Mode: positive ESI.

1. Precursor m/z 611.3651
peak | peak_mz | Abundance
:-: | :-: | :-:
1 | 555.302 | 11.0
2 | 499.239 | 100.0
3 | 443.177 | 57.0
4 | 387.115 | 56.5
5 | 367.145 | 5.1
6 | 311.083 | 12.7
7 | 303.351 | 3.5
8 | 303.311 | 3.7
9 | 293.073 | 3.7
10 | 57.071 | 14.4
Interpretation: Ion formula probably C40H52O3P+. Class: Benzene and substituted derivatives. Retention 372 s.
Chance of each structure for C40H51O3P [M+H]+: 10% CC(C)(C)c1ccc(OP(Oc2ccc(-c3ccccc3)cc2)Oc2ccc(C(C)(C)C)cc2C(C)(C)C)c(C(C)(C)C)c1 (in silico); 90% none of these

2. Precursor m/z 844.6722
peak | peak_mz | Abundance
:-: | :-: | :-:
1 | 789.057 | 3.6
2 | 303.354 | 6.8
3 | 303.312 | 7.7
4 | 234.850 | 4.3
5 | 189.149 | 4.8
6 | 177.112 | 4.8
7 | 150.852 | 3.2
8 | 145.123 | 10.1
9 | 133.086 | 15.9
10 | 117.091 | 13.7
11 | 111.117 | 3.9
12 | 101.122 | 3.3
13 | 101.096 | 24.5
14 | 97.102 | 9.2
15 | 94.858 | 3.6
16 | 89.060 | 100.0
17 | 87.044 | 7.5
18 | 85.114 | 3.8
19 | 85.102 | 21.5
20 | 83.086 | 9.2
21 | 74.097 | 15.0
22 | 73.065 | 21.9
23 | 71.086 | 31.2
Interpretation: Ion formula probably C44H94NO13+. The call may need more than this one scan. Retention 374 s.

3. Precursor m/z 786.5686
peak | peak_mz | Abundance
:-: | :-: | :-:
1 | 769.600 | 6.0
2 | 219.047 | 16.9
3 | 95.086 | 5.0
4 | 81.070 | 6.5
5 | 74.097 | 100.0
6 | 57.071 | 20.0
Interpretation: Low-mass fragments fit 81.070 C6H9+, 74.097 C4H12N+. Retention 376 s.

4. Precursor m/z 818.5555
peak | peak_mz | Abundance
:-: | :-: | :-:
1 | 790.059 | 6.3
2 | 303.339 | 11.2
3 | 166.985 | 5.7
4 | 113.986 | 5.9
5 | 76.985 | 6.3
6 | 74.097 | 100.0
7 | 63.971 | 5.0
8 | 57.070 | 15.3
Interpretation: Low-mass fragments fit 74.097 C4H12N+, 57.070 C4H9+. Retention 376 s.

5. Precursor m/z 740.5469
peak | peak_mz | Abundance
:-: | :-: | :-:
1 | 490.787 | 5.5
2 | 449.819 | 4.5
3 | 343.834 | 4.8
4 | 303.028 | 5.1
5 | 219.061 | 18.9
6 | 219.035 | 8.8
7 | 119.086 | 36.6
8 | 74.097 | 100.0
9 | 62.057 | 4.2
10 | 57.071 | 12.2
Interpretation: Low-mass fragments fit 119.086 C9H11+, 74.097 C4H12N+. Retention 377 s.

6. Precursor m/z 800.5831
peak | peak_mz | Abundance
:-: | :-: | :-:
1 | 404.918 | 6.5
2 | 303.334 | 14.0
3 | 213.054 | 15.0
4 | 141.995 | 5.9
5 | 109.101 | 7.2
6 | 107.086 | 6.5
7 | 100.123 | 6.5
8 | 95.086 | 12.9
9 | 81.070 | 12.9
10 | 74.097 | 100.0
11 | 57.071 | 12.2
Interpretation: Low-mass fragments fit 109.101 C8H13+, 107.086 C8H11+, 95.086 C7H11+, 81.070 C6H9+, 74.097 C4H12N+. Retention 378 s.

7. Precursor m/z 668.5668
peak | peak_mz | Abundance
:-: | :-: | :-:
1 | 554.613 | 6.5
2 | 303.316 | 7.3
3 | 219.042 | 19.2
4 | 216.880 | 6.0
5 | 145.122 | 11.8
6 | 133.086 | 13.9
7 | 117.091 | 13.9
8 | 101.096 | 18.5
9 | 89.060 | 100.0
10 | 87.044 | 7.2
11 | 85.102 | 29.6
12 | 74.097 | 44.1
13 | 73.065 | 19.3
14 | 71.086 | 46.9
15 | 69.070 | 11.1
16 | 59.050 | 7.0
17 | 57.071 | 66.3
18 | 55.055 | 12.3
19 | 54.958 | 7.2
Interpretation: Composition C36H78NO9+; not identified further. Class: Organooxygen compounds. A better scan would help confirm this. Retention 378 s.

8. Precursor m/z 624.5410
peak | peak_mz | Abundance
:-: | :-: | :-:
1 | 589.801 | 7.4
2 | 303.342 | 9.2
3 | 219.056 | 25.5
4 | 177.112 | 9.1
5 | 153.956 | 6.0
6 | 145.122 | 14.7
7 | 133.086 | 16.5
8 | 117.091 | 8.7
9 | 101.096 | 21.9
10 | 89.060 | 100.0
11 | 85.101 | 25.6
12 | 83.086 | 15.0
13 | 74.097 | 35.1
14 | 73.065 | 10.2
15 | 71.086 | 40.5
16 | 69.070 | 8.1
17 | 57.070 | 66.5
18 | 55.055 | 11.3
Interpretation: Ion formula probably C34H74NO8+. Retention 380 s.

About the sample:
Organism or sample type: Staphylococcus
Acquired on: Q Exactive HF
Preparation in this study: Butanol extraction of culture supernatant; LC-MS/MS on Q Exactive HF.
Sample: medium: TSB
Project: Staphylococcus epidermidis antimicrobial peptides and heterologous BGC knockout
